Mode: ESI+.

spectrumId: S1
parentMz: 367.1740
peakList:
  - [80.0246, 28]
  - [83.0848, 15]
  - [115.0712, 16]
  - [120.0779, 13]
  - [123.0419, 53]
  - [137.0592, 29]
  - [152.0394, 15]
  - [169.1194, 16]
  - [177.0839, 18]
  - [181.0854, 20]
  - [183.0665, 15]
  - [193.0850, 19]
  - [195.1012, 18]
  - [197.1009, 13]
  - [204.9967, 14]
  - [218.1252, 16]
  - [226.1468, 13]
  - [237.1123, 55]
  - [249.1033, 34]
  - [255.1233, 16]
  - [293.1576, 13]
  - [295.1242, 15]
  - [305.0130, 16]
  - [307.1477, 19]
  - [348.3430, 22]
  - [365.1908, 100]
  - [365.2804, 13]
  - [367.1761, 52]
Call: Best ion formula, uncertain: C19H27O7+. This ion alone may not settle the call. Some main peaks are unassigned, so the spectrum may be mixed. Retention time: 8.9 min.

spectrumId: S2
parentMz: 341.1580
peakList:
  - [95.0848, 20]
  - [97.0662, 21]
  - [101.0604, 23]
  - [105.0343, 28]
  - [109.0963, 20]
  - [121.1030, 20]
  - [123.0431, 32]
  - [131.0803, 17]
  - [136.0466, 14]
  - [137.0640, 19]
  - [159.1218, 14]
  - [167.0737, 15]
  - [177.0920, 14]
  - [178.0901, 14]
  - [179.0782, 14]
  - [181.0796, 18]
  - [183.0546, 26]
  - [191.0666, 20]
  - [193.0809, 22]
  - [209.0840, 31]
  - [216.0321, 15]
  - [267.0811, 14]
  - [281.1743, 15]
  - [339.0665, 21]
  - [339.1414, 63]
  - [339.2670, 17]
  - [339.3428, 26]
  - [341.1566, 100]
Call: Best ion formula, uncertain: C16H22N4NaO3+. This ion alone may not settle the call. Retention time: 8.9 min.

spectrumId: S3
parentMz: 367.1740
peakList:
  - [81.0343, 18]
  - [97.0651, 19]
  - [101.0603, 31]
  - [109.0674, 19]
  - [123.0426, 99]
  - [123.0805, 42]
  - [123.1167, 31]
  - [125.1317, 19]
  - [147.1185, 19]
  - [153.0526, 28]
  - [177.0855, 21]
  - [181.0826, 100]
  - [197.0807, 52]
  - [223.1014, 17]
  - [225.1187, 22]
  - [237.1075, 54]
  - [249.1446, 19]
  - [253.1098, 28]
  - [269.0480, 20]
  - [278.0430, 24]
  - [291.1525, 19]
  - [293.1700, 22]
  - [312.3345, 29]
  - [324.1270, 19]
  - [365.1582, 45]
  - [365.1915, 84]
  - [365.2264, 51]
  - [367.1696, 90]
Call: Small ions: 125.1317 C9H17+, 123.1167 C9H15+, 101.0603 C5H9O2+, 81.0343 C5H5O+. Retention time: 9.0 min.

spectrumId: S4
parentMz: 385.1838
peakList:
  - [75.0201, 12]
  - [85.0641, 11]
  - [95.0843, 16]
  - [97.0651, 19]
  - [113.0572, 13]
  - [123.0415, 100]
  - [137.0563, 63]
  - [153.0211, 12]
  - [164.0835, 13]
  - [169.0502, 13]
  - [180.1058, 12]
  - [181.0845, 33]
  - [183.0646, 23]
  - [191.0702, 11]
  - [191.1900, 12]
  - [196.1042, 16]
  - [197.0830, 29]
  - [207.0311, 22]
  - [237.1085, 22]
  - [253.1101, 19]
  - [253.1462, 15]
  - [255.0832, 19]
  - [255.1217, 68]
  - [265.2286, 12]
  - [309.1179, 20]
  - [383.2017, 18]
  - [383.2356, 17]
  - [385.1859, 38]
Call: Best ion formula, uncertain: C19H29O8+. A better scan would help confirm this. Some main peaks are unassigned, so the spectrum may be mixed. Retention time: 8.9 min.

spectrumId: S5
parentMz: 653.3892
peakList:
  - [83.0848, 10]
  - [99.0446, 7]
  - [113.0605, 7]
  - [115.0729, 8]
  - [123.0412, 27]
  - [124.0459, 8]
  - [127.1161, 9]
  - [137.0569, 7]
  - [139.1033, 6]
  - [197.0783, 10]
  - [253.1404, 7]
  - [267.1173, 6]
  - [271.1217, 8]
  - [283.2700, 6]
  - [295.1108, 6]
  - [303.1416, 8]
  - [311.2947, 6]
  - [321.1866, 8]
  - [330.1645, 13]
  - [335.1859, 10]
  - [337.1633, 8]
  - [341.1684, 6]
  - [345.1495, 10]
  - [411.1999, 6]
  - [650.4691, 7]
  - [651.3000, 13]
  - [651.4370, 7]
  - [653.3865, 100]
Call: Small ions: 113.0605 C6H9O2+, 99.0446 C5H7O2+, 83.0848 C6H11+. Retention time: 8.9 min.

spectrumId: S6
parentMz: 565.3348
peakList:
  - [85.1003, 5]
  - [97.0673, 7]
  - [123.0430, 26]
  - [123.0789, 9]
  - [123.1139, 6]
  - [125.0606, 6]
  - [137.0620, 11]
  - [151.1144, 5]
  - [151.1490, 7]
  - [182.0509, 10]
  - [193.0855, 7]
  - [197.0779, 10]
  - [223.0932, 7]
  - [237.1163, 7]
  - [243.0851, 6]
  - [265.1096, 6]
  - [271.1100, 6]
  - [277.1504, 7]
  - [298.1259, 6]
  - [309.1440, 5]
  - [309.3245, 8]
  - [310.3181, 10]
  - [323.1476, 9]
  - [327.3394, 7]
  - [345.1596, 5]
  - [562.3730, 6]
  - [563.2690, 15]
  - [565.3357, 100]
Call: Small ions: 151.1490 C11H19+, 125.0606 C7H9O2+, 85.1003 C6H13+. Retention time: 9.0 min.

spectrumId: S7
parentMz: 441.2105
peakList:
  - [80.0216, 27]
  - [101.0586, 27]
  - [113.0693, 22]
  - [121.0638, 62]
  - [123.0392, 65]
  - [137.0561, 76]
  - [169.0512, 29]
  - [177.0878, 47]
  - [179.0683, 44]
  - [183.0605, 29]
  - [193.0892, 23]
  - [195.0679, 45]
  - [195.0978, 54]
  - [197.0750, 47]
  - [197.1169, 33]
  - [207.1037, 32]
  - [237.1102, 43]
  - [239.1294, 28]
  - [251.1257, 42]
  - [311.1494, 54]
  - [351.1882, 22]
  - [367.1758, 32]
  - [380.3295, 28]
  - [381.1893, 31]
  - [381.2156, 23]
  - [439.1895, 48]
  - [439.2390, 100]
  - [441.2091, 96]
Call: Precursor loses C2H4O2 to 381.1893. Retention time: 9.1 min.

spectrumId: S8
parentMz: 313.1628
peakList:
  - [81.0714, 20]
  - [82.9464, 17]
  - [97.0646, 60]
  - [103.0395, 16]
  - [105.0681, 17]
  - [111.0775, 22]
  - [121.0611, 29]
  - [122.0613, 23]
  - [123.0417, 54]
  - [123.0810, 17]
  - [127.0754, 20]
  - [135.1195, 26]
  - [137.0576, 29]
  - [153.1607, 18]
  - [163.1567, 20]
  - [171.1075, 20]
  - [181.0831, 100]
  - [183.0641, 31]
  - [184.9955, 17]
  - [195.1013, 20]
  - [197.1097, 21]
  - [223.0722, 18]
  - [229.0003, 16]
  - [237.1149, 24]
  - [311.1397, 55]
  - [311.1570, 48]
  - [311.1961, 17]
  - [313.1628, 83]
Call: Small ions: 163.1567 C6H19N4O+, 123.0810 C8H11O+, 103.0395 C4H7O3+. Retention time: 9.1 min.

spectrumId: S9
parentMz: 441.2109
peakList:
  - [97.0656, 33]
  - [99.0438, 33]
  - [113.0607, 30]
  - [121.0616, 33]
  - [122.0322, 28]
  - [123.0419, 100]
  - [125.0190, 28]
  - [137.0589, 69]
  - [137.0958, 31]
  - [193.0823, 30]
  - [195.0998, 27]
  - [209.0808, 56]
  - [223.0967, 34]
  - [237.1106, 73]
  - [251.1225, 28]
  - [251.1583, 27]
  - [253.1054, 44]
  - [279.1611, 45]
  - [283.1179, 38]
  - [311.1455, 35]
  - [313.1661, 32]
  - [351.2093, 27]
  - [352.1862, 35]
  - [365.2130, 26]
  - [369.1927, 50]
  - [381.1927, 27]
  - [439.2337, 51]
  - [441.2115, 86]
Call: Small ions: 113.0607 C6H9O2+, 97.0656 C6H9O+. Retention time: 8.9 min.

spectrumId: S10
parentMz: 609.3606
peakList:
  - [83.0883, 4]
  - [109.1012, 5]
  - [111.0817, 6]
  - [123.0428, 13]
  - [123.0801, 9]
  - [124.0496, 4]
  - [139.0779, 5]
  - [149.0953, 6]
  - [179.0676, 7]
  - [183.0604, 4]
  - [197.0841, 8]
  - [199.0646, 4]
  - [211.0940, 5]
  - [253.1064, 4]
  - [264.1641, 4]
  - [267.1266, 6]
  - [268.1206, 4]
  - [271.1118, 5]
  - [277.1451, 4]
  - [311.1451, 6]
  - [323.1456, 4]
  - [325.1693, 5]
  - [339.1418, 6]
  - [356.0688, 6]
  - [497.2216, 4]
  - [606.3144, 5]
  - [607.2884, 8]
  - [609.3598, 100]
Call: Small ions: 111.0817 C7H11O+, 109.1012 C8H13+. Retention time: 9.1 min.

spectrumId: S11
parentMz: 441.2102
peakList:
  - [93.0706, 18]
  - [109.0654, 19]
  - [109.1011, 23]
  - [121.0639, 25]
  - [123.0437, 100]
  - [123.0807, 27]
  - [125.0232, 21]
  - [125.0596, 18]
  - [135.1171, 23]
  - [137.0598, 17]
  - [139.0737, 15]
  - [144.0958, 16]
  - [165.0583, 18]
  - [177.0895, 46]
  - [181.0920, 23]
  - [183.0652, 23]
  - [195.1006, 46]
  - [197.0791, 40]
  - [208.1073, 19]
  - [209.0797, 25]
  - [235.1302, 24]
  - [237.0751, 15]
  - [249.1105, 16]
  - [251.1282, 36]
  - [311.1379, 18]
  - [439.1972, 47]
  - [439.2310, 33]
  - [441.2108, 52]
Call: Small ions: 135.1171 C10H15+, 109.1011 C8H13+, 109.0654 C7H9O+, 93.0706 C7H9+. Retention time: 9.1 min.

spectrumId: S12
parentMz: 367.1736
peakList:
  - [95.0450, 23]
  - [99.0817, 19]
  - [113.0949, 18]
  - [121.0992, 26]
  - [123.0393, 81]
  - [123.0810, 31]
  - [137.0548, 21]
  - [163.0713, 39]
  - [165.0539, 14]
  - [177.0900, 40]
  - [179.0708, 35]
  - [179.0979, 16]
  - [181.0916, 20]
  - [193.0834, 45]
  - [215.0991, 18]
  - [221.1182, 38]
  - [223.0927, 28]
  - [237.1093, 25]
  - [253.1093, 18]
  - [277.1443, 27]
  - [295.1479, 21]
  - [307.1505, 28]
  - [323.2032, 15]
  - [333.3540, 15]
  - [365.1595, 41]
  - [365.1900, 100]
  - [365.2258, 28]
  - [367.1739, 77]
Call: Best ion formula, uncertain: C17H28NaO7+. The call may need more than this one scan. Retention time: 8.9 min.

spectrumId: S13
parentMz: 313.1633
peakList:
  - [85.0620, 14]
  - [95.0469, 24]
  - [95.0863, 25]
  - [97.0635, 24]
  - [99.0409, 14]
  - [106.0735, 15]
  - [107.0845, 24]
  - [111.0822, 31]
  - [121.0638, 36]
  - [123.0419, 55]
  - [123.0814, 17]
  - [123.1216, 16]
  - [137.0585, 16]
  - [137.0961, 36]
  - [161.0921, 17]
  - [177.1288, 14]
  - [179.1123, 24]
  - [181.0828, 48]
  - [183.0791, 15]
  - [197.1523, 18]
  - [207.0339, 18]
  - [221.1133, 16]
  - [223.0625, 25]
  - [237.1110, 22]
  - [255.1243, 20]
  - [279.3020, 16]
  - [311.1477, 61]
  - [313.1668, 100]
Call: Best ion formula, uncertain: C16H25O6+. The call may need more than this one scan. Retention time: 9.0 min.

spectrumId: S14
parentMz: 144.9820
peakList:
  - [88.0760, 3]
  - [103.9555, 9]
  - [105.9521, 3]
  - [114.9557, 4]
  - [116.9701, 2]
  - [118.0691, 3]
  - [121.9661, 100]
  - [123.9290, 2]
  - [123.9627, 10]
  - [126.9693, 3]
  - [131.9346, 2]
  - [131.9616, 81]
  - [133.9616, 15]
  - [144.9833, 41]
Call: Likely inorganic or metal-containing ion. Estimated probability 0.80. Retention time: 9.1 min.

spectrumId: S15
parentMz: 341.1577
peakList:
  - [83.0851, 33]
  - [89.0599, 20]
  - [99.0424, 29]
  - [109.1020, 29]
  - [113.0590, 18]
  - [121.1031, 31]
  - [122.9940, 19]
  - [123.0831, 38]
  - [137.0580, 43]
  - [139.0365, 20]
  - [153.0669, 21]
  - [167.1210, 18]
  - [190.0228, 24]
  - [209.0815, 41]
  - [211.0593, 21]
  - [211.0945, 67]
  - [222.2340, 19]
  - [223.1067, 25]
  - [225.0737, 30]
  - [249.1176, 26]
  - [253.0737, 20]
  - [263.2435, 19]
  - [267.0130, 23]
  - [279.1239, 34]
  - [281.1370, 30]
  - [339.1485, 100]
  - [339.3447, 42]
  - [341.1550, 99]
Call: Precursor loses C2H4O2 to 281.1370. Small ions: 109.1020 C8H13+, 89.0599 C4H9O2+, 83.0851 C6H11+. Retention time: 8.9 min.

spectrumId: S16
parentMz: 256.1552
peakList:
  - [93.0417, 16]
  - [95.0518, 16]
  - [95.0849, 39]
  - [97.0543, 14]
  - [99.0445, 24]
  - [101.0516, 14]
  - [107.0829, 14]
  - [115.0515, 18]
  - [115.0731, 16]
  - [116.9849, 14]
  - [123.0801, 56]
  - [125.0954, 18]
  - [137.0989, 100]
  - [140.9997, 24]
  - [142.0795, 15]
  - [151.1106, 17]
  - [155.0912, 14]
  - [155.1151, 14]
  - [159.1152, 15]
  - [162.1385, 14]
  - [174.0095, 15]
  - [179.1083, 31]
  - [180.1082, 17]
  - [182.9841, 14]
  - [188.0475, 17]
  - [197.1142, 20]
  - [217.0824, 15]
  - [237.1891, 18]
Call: Best ion formula, uncertain: C13H22NO4+. A better scan would help confirm this. Some main peaks are unassigned, so the spectrum may be mixed. Retention time: 9.0 min.

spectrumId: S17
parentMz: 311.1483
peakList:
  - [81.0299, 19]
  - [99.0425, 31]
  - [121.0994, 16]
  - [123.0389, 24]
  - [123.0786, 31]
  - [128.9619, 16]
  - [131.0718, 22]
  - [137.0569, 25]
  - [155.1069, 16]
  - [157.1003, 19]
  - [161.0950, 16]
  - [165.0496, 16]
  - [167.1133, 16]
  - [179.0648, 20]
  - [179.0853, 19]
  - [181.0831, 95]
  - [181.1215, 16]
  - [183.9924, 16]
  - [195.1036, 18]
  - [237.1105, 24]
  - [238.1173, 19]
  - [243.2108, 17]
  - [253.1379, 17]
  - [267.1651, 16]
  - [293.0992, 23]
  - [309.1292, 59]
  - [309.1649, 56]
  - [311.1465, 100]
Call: Best ion formula, uncertain: C14H24NaO6+. A better scan would help confirm this. Retention time: 8.9 min.

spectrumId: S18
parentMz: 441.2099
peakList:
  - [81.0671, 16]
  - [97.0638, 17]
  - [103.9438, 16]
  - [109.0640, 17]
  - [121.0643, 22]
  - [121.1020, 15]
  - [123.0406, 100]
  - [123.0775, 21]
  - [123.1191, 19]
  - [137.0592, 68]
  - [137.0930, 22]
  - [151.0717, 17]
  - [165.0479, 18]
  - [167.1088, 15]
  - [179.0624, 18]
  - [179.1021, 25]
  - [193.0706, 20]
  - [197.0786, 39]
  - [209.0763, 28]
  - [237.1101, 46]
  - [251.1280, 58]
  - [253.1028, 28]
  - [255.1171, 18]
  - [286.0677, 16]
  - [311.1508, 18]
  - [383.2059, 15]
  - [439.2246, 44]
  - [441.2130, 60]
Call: Small ions: 121.1020 C9H13+. Retention time: 8.9 min.

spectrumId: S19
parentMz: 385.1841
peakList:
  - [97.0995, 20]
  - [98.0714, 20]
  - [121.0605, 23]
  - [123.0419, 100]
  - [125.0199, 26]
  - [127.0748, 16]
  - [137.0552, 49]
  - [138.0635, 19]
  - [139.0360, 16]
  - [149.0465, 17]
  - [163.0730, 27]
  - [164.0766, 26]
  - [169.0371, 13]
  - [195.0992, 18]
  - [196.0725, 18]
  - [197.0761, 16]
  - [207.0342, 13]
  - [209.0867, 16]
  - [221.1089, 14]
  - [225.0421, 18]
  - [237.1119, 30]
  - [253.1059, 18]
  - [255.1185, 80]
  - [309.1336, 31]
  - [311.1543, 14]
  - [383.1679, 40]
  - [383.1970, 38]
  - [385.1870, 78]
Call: Best ion formula, uncertain: C19H29O8+. A better scan would help confirm this. Some main peaks are unassigned, so the spectrum may be mixed. Retention time: 8.9 min.

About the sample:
Acquired on: maXis
Study design: Thirty isolates of Eggerthella lenta and a few related species were grown for 72 h in ISP2 medium with 1% arginine under anaerobic conditions. Each isolate was analysed in triplicate by untargeted LC-MS, with blanks included. The design compares metabolite profiles across strains.
Run type: blank
Method: maXis
Data set: UCSF E lenta cultures of 30 isolates
MassIVE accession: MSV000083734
